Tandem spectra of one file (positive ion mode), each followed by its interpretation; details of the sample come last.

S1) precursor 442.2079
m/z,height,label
81.0356,52.98,
89.0600,37.50,C4H9O2+
99.0442,45.00,C5H7O2+
117.0549,69.58,C5H9O3+
241.1234,36.77,C16H17O2+
269.1175,38.55,
287.1282,36.23,
301.1436,49.44,C18H21O4+ (C3H11NO5 lost)
315.1225,43.02,C18H19O5+ (C3H13NO4 lost)
329.1388,65.53,C19H21O5+ (C2H11NO4 lost)
333.1335,35.82,C18H21O6+ (C3H11NO3 lost)
343.1548,36.77,C20H23O5+ (CH9NO4 lost)
347.1500,68.95,C19H23O6+ (C2H9NO3 lost)
357.1336,49.44,C20H21O6+ (CH11NO3 lost)
361.1653,58.11,C20H25O6+ (CH7NO3 lost)
365.1604,36.72,C19H25O7+ (C2H7NO2 lost)
375.1445,77.78,C20H23O7+ (CH9NO2 lost)
379.1783,49.58,
389.1591,65.92,C21H25O7+ (2 H2O + NH3 lost)
393.1572,66.55,
407.1733,100.00,
425.1866,49.80,
Call: Likely formula C21H28O9 ([M+NH4]+, ion C21H32NO9+). (p = 0.96). tR 6.1 min.

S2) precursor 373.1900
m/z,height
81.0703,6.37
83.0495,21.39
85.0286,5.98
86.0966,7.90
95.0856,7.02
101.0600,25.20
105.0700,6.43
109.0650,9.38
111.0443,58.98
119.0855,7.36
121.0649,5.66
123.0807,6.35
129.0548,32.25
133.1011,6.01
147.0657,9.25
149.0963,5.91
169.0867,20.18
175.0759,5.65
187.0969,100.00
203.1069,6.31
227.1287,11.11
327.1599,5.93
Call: The ion at 187.0969 would be the monomer if this is a proton-bound dimer. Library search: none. Formula: undetermined. By mass alone: 169.0867 C9H13O3+, 149.0963 C10H13O+, 147.0657 C6H11O4+, 133.1011 C10H13+, 129.0548 C6H9O3+, 123.0807 C8H11O+, 121.0649 C8H9O+, 119.0855 C9H11+, 111.0443 C6H7O2+, 109.0650 C7H9O+, 105.0700 C8H9+, 101.0600 C5H9O2+, 95.0856 C7H11+, 86.0966 C5H12N+, 85.0286 C4H5O2+, 83.0495 C5H7O+, 81.0703 C6H9+. tR 6.7 min.

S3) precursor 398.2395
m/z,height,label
115.0756,27.93,C6H11O2+
117.0547,100.00,C5H9O3+
161.0811,10.77,C7H13O4+
Call: [M+NH4]+ of C17H32O9; best candidate, uncertain: C=COCCOCCOCCOCCOCCOCCOCC(=O)OC. Likely class: Carboxylic acids and derivatives. (p = 0.51). tR 6.7 min.
Ranked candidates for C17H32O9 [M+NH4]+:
C=COCCOCCOCCOCCOCCOCCOCC(=O)OC 0.51
CCCC(=O)OCCOCCOCCOCCOCCOCC(=O)OC 0.05
COC(=O)COCCOCCOCCOCCOCC(=O)OC(C)(C)C 0.04
C=COCCOCCOCCOCCOCCOCCOCCC(=O)O 0.03
other 0.37

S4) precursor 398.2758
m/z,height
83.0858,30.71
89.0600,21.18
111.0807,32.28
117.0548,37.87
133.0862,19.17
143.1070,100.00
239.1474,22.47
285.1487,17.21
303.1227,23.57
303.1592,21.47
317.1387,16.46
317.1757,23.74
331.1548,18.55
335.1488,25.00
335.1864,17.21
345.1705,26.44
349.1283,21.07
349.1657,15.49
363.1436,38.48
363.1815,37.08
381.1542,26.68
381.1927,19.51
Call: The ion is C18H40NO8+. A better scan would help confirm this. Some main peaks are unassigned, so the spectrum may be mixed. tR 6.6 min.

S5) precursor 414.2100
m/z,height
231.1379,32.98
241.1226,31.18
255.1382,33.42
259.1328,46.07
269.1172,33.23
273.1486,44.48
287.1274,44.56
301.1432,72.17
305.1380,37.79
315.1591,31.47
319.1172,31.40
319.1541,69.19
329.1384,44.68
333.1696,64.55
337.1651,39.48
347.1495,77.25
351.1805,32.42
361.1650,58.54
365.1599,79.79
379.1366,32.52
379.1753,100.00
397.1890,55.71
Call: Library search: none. Formula: undetermined. tR 7.0 min.

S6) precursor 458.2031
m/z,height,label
257.1174,39.04,
271.1332,38.38,
285.1123,44.80,
299.1277,44.63,C18H19O4+ (C3H13NO6 lost)
303.1228,45.12,
313.1065,42.41,C18H17O5+ (C3H15NO5 lost)
317.1385,54.59,C18H21O5+ (C3H11NO5 lost)
327.1223,39.79,C19H19O5+ (C2H13NO5 lost)
331.1173,44.92,C18H19O6+ (C3H13NO4 lost)
345.1334,76.42,C19H21O6+ (C2H11NO4 lost)
345.1710,37.74,C20H25O5+ (CH7NO5 lost)
349.1277,40.33,C18H21O7+ (C3H11NO3 lost)
359.1491,34.28,C20H23O6+ (CH9NO4 lost)
363.1440,87.94,C19H23O7+ (C2H9NO3 lost)
373.1259,42.09,
377.1598,61.52,C20H25O7+ (CH7NO3 lost)
391.1369,84.42,
395.1735,42.92,
405.1484,54.44,
409.1481,71.97,
423.1625,100.00,
447.3465,38.99,
Call: The ion is C21H32NO10+. (p = 0.99). tR 6.2 min.

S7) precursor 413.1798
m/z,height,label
83.0494,3.07,C5H7O+
101.0600,4.48,C5H9O2+
107.0856,2.62,C8H11+
109.0650,2.99,C7H9O+
111.0442,6.51,C6H7O2+
129.0549,3.38,C6H9O3+
147.0802,2.67,C10H11O+
159.0808,2.70,C11H11O+
169.0479,3.37,C6H10NaO4+
173.0965,2.61,C12H13O+
187.0971,8.78,C9H15O4+
209.0789,4.08,C9H14NaO4+
227.0895,28.42,C9H16NaO5+ (C9H14O4 lost)
245.1374,5.13,
257.1175,3.15,C16H17O3+ (C2H13NaO6 lost)
267.1206,13.45,C12H20NaO5+ (C6H10O4 lost)
303.1229,2.59,C17H19O5+ (CH11NaO4 lost)
317.1393,2.98,C18H21O5+ (H9NaO4 lost)
335.1504,3.61,C18H23O6+ (H7NaO3 lost)
378.1617,3.01,
396.1696,2.83,
413.1795,100.00,C18H30NaO9+ (precursor)
Call: Likely formula C18H30O9 ([M+Na]+, ion C18H30NaO9+). (p = 0.89). tR 6.7 min.

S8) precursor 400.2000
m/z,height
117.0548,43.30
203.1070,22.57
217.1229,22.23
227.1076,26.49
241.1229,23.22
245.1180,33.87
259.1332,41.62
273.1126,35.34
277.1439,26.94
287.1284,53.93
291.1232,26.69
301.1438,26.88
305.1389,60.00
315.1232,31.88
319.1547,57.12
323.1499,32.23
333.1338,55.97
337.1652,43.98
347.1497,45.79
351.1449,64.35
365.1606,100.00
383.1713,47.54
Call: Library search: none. Formula: undetermined. By mass alone: 117.0548 C5H9O3+. tR 6.5 min.

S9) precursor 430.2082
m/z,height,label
89.0599,10.56,C4H9O2+
117.0548,100.00,C5H9O3+
118.0581,16.08,
133.0862,6.67,C6H13O3+
161.0812,7.46,C7H13O4+
229.1224,6.73,C15H17O2+
257.1179,8.12,
271.1334,6.78,C17H19O3+ (C3H13NO6 lost)
275.1281,7.30,
289.1441,7.37,C17H21O4+ (C3H11NO5 lost)
299.1278,6.45,C18H19O4+ (C2H13NO5 lost)
303.1230,7.89,C17H19O5+ (C3H13NO4 lost)
317.1388,12.04,C18H21O5+ (C2H11NO4 lost)
321.1341,6.58,C17H21O6+ (C3H11NO3 lost)
335.1497,12.84,C18H23O6+ (C2H9NO3 lost)
345.1340,9.68,C19H21O6+ (CH11NO3 lost)
349.1653,10.06,C19H25O6+ (CH7NO3 lost)
363.1450,14.53,C19H23O7+ (CH9NO2 lost)
367.1786,7.54,
377.1589,11.94,C20H25O7+ (2 H2O + NH3 lost)
381.1564,12.78,
395.1732,14.40,
Call: Likely formula C20H28O9 ([M+NH4]+, ion C20H32NO9+). (p = 0.87). tR 6.4 min.

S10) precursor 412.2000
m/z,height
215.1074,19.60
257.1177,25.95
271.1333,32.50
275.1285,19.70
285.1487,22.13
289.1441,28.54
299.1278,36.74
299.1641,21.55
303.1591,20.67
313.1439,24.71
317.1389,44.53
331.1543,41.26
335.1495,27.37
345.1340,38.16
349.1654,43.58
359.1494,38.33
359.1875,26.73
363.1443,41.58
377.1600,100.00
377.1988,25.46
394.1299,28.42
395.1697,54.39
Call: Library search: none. Formula: undetermined. tR 6.5 min.

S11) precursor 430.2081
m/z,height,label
215.1075,40.36,C14H15O2+
257.1174,49.63,
263.1055,81.69,
275.1280,43.14,
285.1122,42.58,C17H17O4+ (C3H15NO5 lost)
289.1437,53.47,C17H21O4+ (C3H11NO5 lost)
303.1224,58.50,C17H19O5+ (C3H13NO4 lost)
307.1542,39.14,C17H23O5+ (C3H9NO4 lost)
317.1389,75.29,C18H21O5+ (C2H11NO4 lost)
321.1334,56.10,C17H21O6+ (C3H11NO3 lost)
331.1176,39.53,C18H19O6+ (C2H13NO3 lost)
335.1490,92.14,C18H23O6+ (C2H9NO3 lost)
345.1336,54.44,C19H21O6+ (CH11NO3 lost)
349.1281,37.70,C18H21O7+ (C2H11NO2 lost)
349.1648,59.72,C19H25O6+ (CH7NO3 lost)
353.1606,56.54,C18H25O7+ (C2H7NO2 lost)
363.1442,89.01,C19H23O7+ (CH9NO2 lost)
367.1775,50.00,
377.1601,69.14,C20H25O7+ (2 H2O + NH3 lost)
381.1566,88.72,
395.1726,100.00,
413.1865,43.29,
Call: Likely formula C20H28O9 ([M+NH4]+, ion C20H32NO9+). (p = 0.94). tR 6.5 min.

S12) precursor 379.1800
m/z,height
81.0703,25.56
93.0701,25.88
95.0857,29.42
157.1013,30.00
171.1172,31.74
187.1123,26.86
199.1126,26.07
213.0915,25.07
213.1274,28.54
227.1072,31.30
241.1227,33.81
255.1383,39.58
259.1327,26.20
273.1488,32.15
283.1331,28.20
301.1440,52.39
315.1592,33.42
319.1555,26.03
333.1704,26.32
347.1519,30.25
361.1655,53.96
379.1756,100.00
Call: Probably not a sample metabolite as such: calcium adduct ion, CaC16H34NO4Cl+. (p = 0.55). tR 6.6 min.

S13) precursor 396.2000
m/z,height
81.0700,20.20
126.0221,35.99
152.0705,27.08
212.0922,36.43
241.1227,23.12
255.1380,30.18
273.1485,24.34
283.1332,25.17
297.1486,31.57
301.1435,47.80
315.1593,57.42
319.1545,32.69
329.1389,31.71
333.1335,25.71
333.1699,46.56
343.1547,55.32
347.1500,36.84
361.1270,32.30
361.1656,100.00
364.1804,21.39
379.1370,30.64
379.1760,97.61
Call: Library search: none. Formula: undetermined. By mass alone: 152.0705 C8H10NO2+, 81.0700 C6H9+. tR 6.4 min.

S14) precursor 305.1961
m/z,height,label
89.0599,100.00,C4H9O2+
99.0442,17.83,C5H7O2+
109.1012,12.59,C8H13+ (C7H16O6 lost)
115.0755,19.25,C6H11O2+ (C9H18O4 lost)
133.0860,36.72,C6H13O3+ (C9H16O3 lost)
145.0497,23.14,C6H9O4+ (C9H20O2 lost)
145.1014,13.45,C11H13+ (C4H16O6 lost)
151.0757,24.06,C9H11O2+ (C6H18O4 lost)
155.1069,29.05,C9H15O2+ (C6H14O4 lost)
157.1017,15.52,C12H13+ (C3H16O6 lost)
171.1171,16.49,C13H15+ (C2H14O6 lost)
177.1125,15.49,C8H17O4+ (C7H12O2 lost)
183.1168,12.31,
185.1329,12.65,C14H17+ (CH12O6 lost)
199.1118,15.83,
207.1385,14.36,C13H19O2+ (C2H10O4 lost)
213.1278,13.21,
245.1154,15.88,
245.1532,12.41,
273.1183,12.35,
287.1281,14.37,
287.1645,22.78,
Call: Ion formula probably C15H29O6+. (p = 0.57). tR 6.7 min.

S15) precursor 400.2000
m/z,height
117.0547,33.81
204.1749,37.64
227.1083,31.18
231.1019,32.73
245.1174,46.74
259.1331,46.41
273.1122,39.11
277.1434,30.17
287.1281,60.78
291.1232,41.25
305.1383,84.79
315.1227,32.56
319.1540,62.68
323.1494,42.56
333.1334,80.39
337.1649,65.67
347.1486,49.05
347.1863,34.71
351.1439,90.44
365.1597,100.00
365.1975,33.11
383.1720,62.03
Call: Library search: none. Formula: undetermined. By mass alone: 117.0547 C5H9O3+. tR 6.8 min.

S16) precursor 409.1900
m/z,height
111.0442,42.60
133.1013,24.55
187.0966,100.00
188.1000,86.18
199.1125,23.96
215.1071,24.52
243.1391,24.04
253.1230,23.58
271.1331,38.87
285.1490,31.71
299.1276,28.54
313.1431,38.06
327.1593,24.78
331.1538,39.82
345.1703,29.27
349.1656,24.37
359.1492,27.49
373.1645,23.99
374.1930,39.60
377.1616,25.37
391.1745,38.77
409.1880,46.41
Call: Probably not a sample metabolite as such: calcium adduct ion, CaC17H36NO5Cl+. A better scan would help confirm this. (p = 0.79). tR 6.8 min.

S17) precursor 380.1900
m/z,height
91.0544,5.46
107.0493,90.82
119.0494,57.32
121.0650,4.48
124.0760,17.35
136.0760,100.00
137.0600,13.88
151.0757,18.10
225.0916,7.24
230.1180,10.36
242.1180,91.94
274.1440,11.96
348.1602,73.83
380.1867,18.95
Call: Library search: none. Ranked ion formulas (unconfirmed): C20H30NO4S+, score 0.52. The first would be C20H29NO4S as [M+H]+. Assuming C20H30NO4S+: assigned ions: 274.1440 C16H20NO3+, 242.1180 C15H16NO2+, 230.1180 C14H16NO2+, 151.0757 C9H11O2+, 137.0600 C8H9O2+, 136.0760 C8H10NO+, 124.0760 C7H10NO+, 121.0650 C8H9O+, 119.0494 C8H7O+, 107.0493 C7H7O+, 91.0544 C7H7+. tR 6.2 min.

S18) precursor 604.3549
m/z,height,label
83.0495,5.79,C5H7O+
89.0599,4.13,C4H9O2+
117.0549,85.79,C5H9O3+
127.0756,100.00,C7H11O2+
161.0813,10.12,C7H13O4+
Call: Likely formula C26H50O14 ([M+NH4]+, ion C26H54NO14+). A better scan would help confirm this. (p = 0.88). tR 6.3 min.
Ranked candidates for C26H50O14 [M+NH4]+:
COC(=O)CCOCCOCCOCCOCCOCCOCCOCCOCCOCCOCCC(=O)OC 0.11
CCOC(=O)CCOCCOCCOCCOCCOCCOCCOCCOCCOCCOCC(=O)OC 0.08
COC(=O)COCCOCCOCCOCCOCCOCCOCCOCCOCCOCCOCC1CO1 (in silico) 0.03
other 0.78

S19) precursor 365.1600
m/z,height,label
105.0701,44.38,C8H9+
144.0659,44.31,
157.1015,24.72,C12H13+
171.1172,19.32,C13H15+ (C6H10O7 lost)
173.0964,18.90,C12H13O+ (C7H12O6 lost)
188.1074,100.00,
199.1122,22.85,C14H15O+ (C5H10O6 lost)
213.1279,22.62,C15H17O+ (C4H8O6 lost)
227.1077,21.03,C15H15O2+ (C4H10O5 lost)
241.1222,25.39,C16H17O2+ (C3H8O5 lost)
245.1167,20.72,C15H17O3+ (C4H8O4 lost)
259.1355,22.19,
269.1176,19.29,C17H17O3+ (C2H8O4 lost)
273.1486,18.14,C17H21O3+ (C2H4O4 lost)
287.1286,27.47,C17H19O4+ (C2H6O3 lost)
301.1440,25.20,C18H21O4+ (CH2O2 + H2O lost)
319.1547,23.71,C18H23O5+ (CH2O2 lost)
329.1386,20.20,C19H21O5+ (2 H2O lost)
329.1760,18.71,
333.1389,24.24,
347.1501,31.86,C19H23O6+ (H2O lost)
365.1599,77.39,C19H25O7+ (precursor)
Call: Likely formula C19H24O7 ([M+H]+, ion C19H25O7+). (p = 0.85). tR 6.2 min.

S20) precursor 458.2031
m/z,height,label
243.1019,39.23,C15H15O3+
257.1183,42.43,
271.1332,41.31,
286.0625,89.70,
299.1277,38.31,C18H19O4+ (C3H13NO6 lost)
303.1226,46.68,
313.1067,38.57,C18H17O5+ (C3H15NO5 lost)
317.1383,53.03,C18H21O5+ (C3H11NO5 lost)
327.1224,36.96,C19H19O5+ (C2H13NO5 lost)
331.1173,57.81,C18H19O6+ (C3H13NO4 lost)
331.1546,39.94,C19H23O5+ (C2H9NO5 lost)
345.1336,69.82,C19H21O6+ (C2H11NO4 lost)
359.1497,38.87,C20H23O6+ (CH9NO4 lost)
363.1442,78.17,C19H23O7+ (C2H9NO3 lost)
377.1593,64.36,C20H25O7+ (CH7NO3 lost)
391.1349,77.64,
395.1700,41.50,C20H27O8+ (CH5NO2 lost)
405.1468,48.78,
405.2018,37.01,
409.1460,71.00,
423.1612,100.00,
441.1731,37.60,
Call: Likely formula C21H28O10 ([M+NH4]+, ion C21H32NO10+). (p = 0.96). tR 6.4 min.

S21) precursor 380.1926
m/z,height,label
87.0443,100.00,C4H7O2+
105.0548,24.43,C4H9O3+
107.0492,4.12,C7H7O+
155.0706,91.21,C8H11O3+
173.0812,55.37,C8H13O4+
191.0917,37.67,C8H15O5+ (C8H15NO4 lost)
225.0916,10.18,
241.1071,7.65,
259.1179,26.61,C12H19O6+ (C4H11NO3 lost)
277.1284,12.21,C12H21O7+ (C4H9NO2 lost)
363.1838,4.77,
Call: [M+NH4]+ of C16H26O9, probably CC(O)CC(=O)OC(C)CC(=O)OC(C)CC(=O)OC(C)CC(=O)O. Likely class: Carboxylic acids and derivatives. (p = 0.71). tR 6.2 min.
Ranked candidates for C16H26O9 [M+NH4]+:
CC(O)CC(=O)OC(C)CC(=O)OC(C)CC(=O)OC(C)CC(=O)O 0.71
other 0.29

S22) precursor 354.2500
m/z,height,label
83.0858,6.37,C6H11+
89.0599,9.47,C4H9O2+
111.0806,7.47,C7H11O+
115.0756,37.16,C6H11O2+
117.0548,100.00,C5H9O3+
143.1069,11.66,C8H15O2+
155.1069,12.95,C9H15O2+ (C7H21NO5 lost)
161.0812,9.77,C7H13O4+ (C9H23NO3 lost)
305.1960,8.31,C15H29O6+ (CH7NO lost)
Call: Likely formula C16H32O7 ([M+NH4]+, ion C16H36NO7+). (p = 0.80). tR 6.6 min.

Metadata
Source given for the study: environmental samples
Mass spectrometer: Q Exactive
Preparation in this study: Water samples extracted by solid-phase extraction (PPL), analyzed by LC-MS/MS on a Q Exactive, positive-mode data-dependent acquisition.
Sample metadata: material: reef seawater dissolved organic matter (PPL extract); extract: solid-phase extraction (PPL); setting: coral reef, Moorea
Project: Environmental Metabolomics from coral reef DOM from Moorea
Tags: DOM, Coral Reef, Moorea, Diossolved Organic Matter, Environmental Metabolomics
